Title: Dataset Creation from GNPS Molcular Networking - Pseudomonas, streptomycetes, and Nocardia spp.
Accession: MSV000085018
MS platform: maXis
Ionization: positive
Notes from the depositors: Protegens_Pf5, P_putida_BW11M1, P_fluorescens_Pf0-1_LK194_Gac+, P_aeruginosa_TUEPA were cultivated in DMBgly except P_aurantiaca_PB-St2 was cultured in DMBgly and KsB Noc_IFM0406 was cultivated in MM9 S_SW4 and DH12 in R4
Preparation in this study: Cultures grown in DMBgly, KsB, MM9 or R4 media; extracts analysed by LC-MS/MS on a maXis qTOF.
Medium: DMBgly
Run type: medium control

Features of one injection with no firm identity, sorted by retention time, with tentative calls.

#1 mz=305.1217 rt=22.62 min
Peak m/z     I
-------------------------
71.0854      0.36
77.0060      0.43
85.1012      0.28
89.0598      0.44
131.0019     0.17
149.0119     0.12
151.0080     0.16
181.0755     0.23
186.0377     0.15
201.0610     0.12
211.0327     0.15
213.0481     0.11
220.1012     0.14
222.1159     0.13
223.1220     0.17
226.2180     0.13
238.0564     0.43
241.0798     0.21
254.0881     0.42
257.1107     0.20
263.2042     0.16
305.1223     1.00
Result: Small ions: 89.0598 C4H9O2+, 85.1012 C6H13+, 71.0854 C5H11+.

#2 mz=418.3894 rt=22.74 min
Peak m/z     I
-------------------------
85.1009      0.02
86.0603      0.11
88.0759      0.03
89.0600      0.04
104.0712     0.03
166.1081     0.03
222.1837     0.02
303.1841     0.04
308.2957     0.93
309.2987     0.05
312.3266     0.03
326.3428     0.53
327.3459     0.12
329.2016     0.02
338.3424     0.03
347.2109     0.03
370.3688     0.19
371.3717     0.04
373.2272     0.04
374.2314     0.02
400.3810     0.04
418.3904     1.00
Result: Tentative composition C24H52NO4+.

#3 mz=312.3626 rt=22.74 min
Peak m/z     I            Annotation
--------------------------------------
57.0698      0.01         C4H9+
71.0852      0.03         C5H11+
85.1012      0.04         C6H13+
115.0367     0.01
131.0020     0.01
147.0803     0.01
149.0126     0.01
172.2060     0.14         C11H26N+
173.2093     0.02
185.0716     0.03
187.1124     0.09
188.1160     0.01
198.1498     0.01
199.1122     0.01
200.2015     0.02
213.0669     0.01
213.1293     0.01
226.2183     0.02
227.1446     0.01
269.1917     0.01
310.0982     0.02
312.3633     1.00         C21H46N+ precursor
Result: Ion C21H46N+, likely [M+H]+ of C21H45N; structure open. Likely class: Organonitrogen compounds.

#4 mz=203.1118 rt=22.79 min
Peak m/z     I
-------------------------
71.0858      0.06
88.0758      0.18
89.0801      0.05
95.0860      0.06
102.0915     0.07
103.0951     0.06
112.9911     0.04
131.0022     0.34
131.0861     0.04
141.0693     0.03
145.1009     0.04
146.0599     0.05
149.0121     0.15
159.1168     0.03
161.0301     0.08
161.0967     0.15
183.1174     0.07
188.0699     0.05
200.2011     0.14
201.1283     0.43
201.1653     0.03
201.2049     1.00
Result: Small ions: 95.0860 C7H11+, 71.0858 C5H11+.

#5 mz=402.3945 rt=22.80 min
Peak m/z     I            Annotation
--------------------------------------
70.0644      0.01
88.0758      0.06         C4H10NO+
102.0911     0.04         C5H12NO+
121.0648     0.01
234.1862     0.01
239.1325     0.02
249.1855     0.02
257.1430     0.04
275.1540     0.03
293.1793     0.02
311.1904     0.02
324.3298     0.02
338.3427     0.17         C22H44NO+ loss of C2H8O2
339.3459     0.05
340.3586     0.72         C22H46NO+ loss of C2H6O2
341.3620     0.16
342.3644     0.01
382.3697     0.02
384.3852     0.07         C24H50NO2+ loss of H2O
385.3900     0.01
400.3804     0.13
402.3955     1.00         C24H52NO3+ precursor
Result: Ion C24H52NO3+, likely [M+H]+ of C24H51NO3; structure open.
Possible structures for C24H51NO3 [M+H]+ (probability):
  2-[2-(2-hydroxyethoxy)ethyl-octadecylamino]ethanol, CCCCCCCCCCCCCCCCCCN(CCO)CCOCCO (13%)
  none of these (87%)

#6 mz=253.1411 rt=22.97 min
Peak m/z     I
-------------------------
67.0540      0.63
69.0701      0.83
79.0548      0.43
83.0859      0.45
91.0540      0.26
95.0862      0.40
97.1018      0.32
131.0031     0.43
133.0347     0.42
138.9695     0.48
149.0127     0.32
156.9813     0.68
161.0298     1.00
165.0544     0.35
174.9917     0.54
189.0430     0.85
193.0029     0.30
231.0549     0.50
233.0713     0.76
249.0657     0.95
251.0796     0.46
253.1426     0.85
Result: Small ions: 97.1018 C7H13+, 95.0862 C7H11+, 83.0859 C6H11+, 69.0701 C5H9+, 67.0540 C5H7+.

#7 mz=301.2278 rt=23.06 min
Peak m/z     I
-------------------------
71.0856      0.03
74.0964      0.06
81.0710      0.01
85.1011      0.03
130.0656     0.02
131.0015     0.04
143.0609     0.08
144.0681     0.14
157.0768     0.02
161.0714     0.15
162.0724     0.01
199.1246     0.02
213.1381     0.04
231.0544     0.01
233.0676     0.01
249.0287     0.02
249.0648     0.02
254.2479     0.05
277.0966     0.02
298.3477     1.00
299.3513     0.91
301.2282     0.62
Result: Small ions: 143.0609 C9H7N2+, 74.0964 C4H12N+.

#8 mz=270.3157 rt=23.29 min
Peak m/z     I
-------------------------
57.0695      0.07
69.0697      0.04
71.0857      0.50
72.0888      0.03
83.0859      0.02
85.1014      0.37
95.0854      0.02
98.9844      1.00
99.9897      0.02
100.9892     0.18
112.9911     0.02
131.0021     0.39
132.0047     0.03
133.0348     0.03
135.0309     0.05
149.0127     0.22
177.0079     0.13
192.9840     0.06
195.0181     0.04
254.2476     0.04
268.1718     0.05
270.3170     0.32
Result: Composition C18H40N+; not identified further. Some main peaks are unassigned, so the spectrum may be mixed.

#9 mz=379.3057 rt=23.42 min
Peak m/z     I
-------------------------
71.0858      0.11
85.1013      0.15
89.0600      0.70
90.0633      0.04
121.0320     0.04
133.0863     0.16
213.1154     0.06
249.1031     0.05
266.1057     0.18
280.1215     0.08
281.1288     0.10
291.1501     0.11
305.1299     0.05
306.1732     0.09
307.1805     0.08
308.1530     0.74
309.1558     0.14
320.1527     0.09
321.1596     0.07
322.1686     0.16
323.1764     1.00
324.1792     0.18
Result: Small ions: 133.0863 C6H13O3+, 89.0600 C4H9O2+, 85.1013 C6H13+, 71.0858 C5H11+.

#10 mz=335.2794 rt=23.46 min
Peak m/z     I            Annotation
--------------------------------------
57.0697      0.04
71.0856      0.15         C5H11+
73.0650      0.01
83.0856      0.01
85.1014      0.19         C6H13+
87.0436      0.01
89.0599      1.00
90.0632      0.06
107.0705     0.04
131.0016     0.06
133.0864     0.19
134.0898     0.02
149.0126     0.02
151.0080     0.12
151.0973     0.02
169.0190     0.04
177.1131     0.02
195.1232     0.07         C8H19O5+
244.9951     0.05
263.0059     0.07
332.3327     0.02
333.3358     0.03
Result: Tentatively 2-[2-[2-(2-decoxyethoxy)ethoxy]ethoxy]ethanol, CCCCCCCCCCOCCOCCOCCOCCO or a related isomer (C18H38O5, [M+H]+).
Possible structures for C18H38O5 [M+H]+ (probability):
  2-[2-[2-(2-decoxyethoxy)ethoxy]ethoxy]ethanol, CCCCCCCCCCOCCOCCOCCOCCO (67%)
  none of these (33%)

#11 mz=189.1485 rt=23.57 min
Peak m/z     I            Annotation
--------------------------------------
55.0540      0.14         C4H7+
56.9648      0.11
67.0538      0.07         C5H7+
69.0700      0.06         C5H9+
73.0651      1.00         C4H9O+
74.0678      0.04
81.0714      0.08
91.0542      0.07         C7H7+ loss of C3H14O3
93.0702      0.05         C7H9+ loss of C3H12O3
98.9752      0.05
100.9909     0.16
103.0242     0.09
110.0099     0.10
117.0916     0.05         C6H13O2+ loss of C4H8O
119.0022     0.08
119.0850     0.04
121.9661     0.09
128.0192     0.06
131.0024     0.05
134.9972     0.04
145.0187     0.06
163.0281     0.10
Result: Ion C10H21O3+, likely [M+H]+ of C10H20O3; structure open.

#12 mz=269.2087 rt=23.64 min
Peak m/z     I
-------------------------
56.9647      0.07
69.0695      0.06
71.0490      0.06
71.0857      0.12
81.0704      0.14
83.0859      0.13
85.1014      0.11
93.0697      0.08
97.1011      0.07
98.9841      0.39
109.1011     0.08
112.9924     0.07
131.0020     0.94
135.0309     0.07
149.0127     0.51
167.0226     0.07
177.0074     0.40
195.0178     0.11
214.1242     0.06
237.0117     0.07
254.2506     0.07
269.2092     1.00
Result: Small ions: 85.1014 C6H13+, 71.0857 C5H11+, 69.0695 C5H9+.

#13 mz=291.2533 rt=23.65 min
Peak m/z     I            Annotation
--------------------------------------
57.0697      0.05         C4H9+
67.0550      0.02
69.0694      0.02
71.0856      0.37         C5H11+
73.0646      0.02
81.0699      0.03
83.0855      0.02
85.1014      0.40         C6H13+
86.1034      0.03
89.0599      1.00
90.0633      0.07
99.1164      0.03
107.0714     0.03
128.1077     0.02
131.0031     0.03
133.0859     0.06
149.0126     0.02
151.0966     0.04         C6H15O4+
175.0622     0.02
215.1332     0.02
219.0914     0.02
249.1848     0.05
Result: Tentatively 2-[2-(2-decoxyethoxy)ethoxy]ethanol, CCCCCCCCCCOCCOCCOCCO or a related isomer (C16H34O4, [M+H]+).
Possible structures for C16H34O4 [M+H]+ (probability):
  2-[2-(2-decoxyethoxy)ethoxy]ethanol, CCCCCCCCCCOCCOCCOCCO (52%)
  2-[2-(2-decan-2-yloxyethoxy)ethoxy]ethanol, CCCCCCCCC(C)OCCOCCOCCO (4%)
  none of these (44%)

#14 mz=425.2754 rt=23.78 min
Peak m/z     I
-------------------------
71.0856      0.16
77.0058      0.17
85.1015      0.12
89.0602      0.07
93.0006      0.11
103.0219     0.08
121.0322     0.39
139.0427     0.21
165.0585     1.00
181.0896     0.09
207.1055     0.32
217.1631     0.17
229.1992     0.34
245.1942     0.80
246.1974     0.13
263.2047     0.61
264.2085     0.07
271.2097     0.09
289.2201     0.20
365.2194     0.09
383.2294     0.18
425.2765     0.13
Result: Losses from the precursor: C3H6 to 383.2294. Small ions: 89.0602 C4H9O2+, 85.1015 C6H13+, 71.0856 C5H11+.

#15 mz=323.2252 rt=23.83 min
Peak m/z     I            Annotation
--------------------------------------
57.0697      0.10         C4H9+
64.9694      0.03
69.0699      0.02
71.0856      0.48         C5H11+
72.0890      0.02
85.1014      0.34         C6H13+
86.1050      0.03
91.0544      0.08         C7H7+
93.0007      1.00         C2H5O2S+
94.0042      0.03
94.9964      0.05
111.0118     0.07         C2H7O3S+
172.2060     0.10
186.2225     0.06
192.9848     0.16
198.1285     0.03
210.9954     0.08
233.0702     0.03
237.0107     0.02
261.1894     0.07         C14H29O2S+ loss of C2H6O2
279.1996     0.07         C14H31O3S+ loss of C2H4O
285.0316     0.03
Result: Ion C16H35O4S+, likely [M+H]+ of C16H34O4S; structure open.
Possible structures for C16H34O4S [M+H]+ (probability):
  2-(2-dodecylsulfonylethoxy)ethanol, CCCCCCCCCCCCS(=O)(=O)CCOCCO (31%)
  none of these (69%)

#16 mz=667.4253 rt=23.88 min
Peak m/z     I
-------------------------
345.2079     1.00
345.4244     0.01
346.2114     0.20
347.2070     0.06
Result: Ion C32H68NaO8S2+, likely [2M+Na]+ of C16H34O4S; structure open. This ion alone may not settle the call.

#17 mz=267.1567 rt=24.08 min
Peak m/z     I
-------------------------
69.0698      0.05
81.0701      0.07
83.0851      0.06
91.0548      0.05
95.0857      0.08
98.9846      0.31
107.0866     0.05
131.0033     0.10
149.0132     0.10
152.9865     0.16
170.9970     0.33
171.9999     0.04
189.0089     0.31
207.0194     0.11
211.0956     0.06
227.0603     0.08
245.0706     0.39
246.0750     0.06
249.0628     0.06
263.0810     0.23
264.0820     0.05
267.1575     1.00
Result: Losses from the precursor: C4H8 to 211.0956. Small ions: 95.0857 C7H11+, 83.0851 C6H11+, 81.0701 C6H9+, 69.0698 C5H9+.

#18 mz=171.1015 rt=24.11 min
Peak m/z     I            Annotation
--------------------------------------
56.9649      0.09
69.0707      0.06         C5H9+
82.0129      0.05
82.0356      0.03
82.0738      0.04
87.0444      1.00         C4H7O2+ loss of C5H8O
90.9024      0.11
101.0120     0.03
102.0228     0.04
108.9957     0.04
115.0539     0.04
116.0273     0.03
127.0069     0.22
128.9867     0.04
130.0719     0.04
131.0031     0.05
145.0164     0.03
152.9846     0.10
155.0186     0.13
165.0173     0.13
165.0762     0.03
169.0755     0.11
Result: Ion C9H15O3+, likely [M+H]+ of C9H14O3; structure open.

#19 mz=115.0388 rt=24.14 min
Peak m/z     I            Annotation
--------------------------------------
55.0548      0.04
57.0333      0.03
59.0490      0.04         C3H7O+ loss of C2O2
60.0442      0.11
60.9575      0.09
62.9295      0.06
67.0224      0.04
69.0336      0.12         C4H5O+ loss of CH2O2
72.0445      0.08
72.0805      0.24
72.9369      0.13
79.0538      0.03
80.9966      0.03
82.9801      0.05
84.0672      0.03
84.9863      0.03
85.0124      0.04
87.0445      1.00         C4H7O2+ loss of CO
88.0471      0.07
90.9486      0.04
97.9703      0.10
98.9776      0.04
Result: Ion C5H7O3+, likely [M+H]+ of C5H6O3; structure open.

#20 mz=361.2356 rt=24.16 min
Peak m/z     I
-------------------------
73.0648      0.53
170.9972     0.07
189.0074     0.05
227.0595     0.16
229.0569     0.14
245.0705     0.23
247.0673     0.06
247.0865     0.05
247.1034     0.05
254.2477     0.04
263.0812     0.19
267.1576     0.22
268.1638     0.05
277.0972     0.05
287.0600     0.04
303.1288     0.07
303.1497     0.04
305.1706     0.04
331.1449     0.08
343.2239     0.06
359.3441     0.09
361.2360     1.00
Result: Tentative composition C20H34NaO4+.

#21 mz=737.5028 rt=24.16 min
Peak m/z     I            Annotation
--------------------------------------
89.0603      0.01         C4H9O2+
133.0867     0.01         C6H13O3+
267.1768     0.01
361.2351     0.01
403.2320     0.04
404.2345     0.01
564.5079     0.01
737.5044     1.00         C36H74NaO13+ precursor
Result: Tentatively CCCCCCCCCCCCOCCOCCOCCOCCOCCOCCOCCOCCOCCOCCOCCOCCO or a related isomer (C36H74O13, [M+Na]+).
Possible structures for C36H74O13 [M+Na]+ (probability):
  CCCCCCCCCCCCOCCOCCOCCOCCOCCOCCOCCOCCOCCOCCOCCOCCO (65%)
  none of these (35%)

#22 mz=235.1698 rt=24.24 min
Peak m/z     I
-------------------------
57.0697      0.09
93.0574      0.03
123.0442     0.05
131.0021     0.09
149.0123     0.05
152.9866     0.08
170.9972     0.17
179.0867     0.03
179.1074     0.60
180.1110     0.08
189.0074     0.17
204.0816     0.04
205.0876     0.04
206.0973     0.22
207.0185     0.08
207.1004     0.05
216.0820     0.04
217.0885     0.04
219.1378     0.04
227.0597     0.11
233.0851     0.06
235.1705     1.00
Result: Ion C15H23O2+, likely [M+H]+ of C15H22O2; structure open.
